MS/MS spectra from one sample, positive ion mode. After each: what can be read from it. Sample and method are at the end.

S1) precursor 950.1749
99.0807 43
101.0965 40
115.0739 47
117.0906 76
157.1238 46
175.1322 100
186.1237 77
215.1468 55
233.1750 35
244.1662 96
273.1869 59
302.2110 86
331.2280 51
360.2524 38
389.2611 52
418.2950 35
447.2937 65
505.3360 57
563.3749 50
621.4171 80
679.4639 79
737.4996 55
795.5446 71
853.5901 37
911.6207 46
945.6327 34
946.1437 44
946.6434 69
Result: Fragments with one fitting formula: 117.0906 C6H13O2+, 101.0965 C6H13O+, 99.0807 C6H11O+. No formula scored well. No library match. RT 563 s.

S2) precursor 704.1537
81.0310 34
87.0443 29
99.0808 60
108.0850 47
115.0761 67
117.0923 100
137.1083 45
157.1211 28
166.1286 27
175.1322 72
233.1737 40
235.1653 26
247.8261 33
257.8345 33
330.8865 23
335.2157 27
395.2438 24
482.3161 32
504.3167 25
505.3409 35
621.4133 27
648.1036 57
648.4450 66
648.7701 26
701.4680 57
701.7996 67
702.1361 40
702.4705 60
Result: Fragments with one fitting formula: 99.0808 C6H11O+, 87.0443 C4H7O2+. No formula scored well. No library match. RT 560 s.

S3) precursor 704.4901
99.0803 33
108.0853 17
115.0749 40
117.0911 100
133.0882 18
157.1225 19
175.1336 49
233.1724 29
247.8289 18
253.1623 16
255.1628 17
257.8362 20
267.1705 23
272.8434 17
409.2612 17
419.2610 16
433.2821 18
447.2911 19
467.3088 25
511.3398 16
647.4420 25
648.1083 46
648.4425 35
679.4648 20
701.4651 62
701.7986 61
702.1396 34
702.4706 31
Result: Fragments with one fitting formula: 157.1225 C9H17O2+, 117.0911 C6H13O2+, 99.0803 C6H11O+. No formula scored well. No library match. RT 558 s.

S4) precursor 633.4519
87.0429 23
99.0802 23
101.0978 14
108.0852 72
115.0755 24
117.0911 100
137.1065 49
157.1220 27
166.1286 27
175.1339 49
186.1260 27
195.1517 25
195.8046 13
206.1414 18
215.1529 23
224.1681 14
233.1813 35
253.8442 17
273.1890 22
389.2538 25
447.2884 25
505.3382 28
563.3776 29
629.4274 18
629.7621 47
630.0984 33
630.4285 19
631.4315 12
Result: Fragments with one fitting formula: 157.1220 C9H17O2+, 137.1065 C8H13N2+, 117.0911 C6H13O2+, 115.0755 C6H11O2+, 99.0802 C6H11O+. No formula scored well. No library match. RT 559 s.

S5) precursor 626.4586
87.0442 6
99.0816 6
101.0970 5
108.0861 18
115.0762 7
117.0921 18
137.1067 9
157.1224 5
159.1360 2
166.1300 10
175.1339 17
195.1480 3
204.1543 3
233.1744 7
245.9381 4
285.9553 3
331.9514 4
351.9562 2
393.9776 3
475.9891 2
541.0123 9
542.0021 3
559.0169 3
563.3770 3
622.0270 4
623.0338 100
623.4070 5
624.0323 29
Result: Fragments with one fitting formula: 157.1224 C9H17O2+, 137.1067 C8H13N2+, 87.0442 C4H7O2+. No formula scored well. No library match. RT 561 s.

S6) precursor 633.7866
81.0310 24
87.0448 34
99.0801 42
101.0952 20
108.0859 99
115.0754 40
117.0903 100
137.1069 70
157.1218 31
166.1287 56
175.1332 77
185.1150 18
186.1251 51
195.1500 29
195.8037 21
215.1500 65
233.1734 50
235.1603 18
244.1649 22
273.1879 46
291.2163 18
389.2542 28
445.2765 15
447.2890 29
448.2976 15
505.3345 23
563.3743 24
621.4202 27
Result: Fragments with one fitting formula: 157.1218 C9H17O2+, 137.1069 C8H13N2+, 115.0754 C6H11O2+, 99.0801 C6H11O+. No formula scored well. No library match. RT 559 s.

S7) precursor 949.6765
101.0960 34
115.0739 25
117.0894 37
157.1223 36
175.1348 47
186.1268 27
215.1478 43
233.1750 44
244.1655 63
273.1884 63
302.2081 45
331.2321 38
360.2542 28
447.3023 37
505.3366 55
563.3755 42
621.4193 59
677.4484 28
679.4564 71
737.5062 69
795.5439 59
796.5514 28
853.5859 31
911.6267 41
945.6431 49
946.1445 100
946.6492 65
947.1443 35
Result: Fragments with one fitting formula: 157.1223 C9H17O2+, 101.0960 C6H13O+. No formula scored well. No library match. RT 561 s.

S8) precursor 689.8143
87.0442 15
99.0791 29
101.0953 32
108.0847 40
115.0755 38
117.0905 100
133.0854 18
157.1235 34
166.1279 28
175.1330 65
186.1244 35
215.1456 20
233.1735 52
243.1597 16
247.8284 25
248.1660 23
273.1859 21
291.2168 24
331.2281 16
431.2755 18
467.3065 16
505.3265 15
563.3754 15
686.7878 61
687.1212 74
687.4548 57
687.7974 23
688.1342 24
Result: Fragments with one fitting formula: 115.0755 C6H11O2+, 87.0442 C4H7O2+. No formula scored well. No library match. RT 561 s.

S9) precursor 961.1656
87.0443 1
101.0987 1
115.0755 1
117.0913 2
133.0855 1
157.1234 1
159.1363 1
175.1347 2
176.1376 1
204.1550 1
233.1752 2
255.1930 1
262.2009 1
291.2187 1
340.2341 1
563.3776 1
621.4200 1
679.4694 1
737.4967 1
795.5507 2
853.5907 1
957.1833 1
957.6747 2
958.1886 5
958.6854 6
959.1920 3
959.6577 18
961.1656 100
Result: Fragments with one fitting formula: 117.0913 C6H13O2+, 115.0755 C6H11O2+. No formula scored well. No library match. RT 561 s.

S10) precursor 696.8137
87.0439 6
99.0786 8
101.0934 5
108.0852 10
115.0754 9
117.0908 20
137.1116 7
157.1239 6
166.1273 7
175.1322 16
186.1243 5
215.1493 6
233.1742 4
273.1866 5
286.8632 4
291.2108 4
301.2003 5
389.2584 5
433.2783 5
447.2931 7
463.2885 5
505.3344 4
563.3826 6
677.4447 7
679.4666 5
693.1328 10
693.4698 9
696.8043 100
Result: Fragments with one fitting formula: 117.0908 C6H13O2+, 115.0754 C6H11O2+, 87.0439 C4H7O2+. No formula scored well. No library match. RT 559 s.

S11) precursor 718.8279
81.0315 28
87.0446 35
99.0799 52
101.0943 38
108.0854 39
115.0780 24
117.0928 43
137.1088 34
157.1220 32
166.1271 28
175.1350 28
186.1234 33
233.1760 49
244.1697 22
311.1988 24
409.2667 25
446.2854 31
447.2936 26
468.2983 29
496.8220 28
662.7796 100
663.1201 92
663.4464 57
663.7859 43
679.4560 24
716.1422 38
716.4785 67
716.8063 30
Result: Fragments with one fitting formula: 157.1220 C9H17O2+, 87.0446 C4H7O2+. No formula scored well. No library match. RT 559 s.

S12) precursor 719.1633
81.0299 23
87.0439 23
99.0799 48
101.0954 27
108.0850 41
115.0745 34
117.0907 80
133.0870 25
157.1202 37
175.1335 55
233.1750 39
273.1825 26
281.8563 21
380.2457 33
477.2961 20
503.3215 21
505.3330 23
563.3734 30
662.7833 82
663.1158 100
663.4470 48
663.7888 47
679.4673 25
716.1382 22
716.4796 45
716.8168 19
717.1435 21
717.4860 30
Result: Ion formula probably C36H31O16+. This scan alone may not settle the call. Some main peaks are unassigned, so the spectrum may be mixed. RT 558 s.

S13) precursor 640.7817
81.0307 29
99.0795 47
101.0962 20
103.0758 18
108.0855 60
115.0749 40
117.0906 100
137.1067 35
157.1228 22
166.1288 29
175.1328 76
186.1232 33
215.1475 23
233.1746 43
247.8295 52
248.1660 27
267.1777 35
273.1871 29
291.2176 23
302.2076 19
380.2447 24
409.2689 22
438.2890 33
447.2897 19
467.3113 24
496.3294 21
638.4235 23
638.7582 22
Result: Fragments with one fitting formula: 137.1067 C8H13N2+, 117.0906 C6H13O2+, 103.0758 C5H11O2+, 101.0962 C6H13O+. No formula scored well. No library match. RT 558 s.

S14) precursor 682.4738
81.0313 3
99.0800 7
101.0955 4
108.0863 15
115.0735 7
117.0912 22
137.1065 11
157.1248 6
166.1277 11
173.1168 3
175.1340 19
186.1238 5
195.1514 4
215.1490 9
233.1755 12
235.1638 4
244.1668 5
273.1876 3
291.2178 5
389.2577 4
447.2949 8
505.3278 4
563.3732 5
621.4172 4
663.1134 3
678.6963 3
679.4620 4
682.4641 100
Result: Fragments with one fitting formula: 137.1065 C8H13N2+, 117.0912 C6H13O2+. No formula scored well. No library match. RT 563 s.

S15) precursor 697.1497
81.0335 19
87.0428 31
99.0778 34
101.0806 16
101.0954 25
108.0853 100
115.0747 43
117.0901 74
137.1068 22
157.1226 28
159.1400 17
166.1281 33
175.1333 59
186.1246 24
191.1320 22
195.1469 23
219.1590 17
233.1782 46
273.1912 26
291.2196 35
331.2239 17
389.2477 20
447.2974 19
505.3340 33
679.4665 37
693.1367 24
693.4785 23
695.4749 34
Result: Fragments with one fitting formula: 157.1226 C9H17O2+, 137.1068 C8H13N2+, 81.0335 C5H5O+. No formula scored well. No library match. RT 559 s.
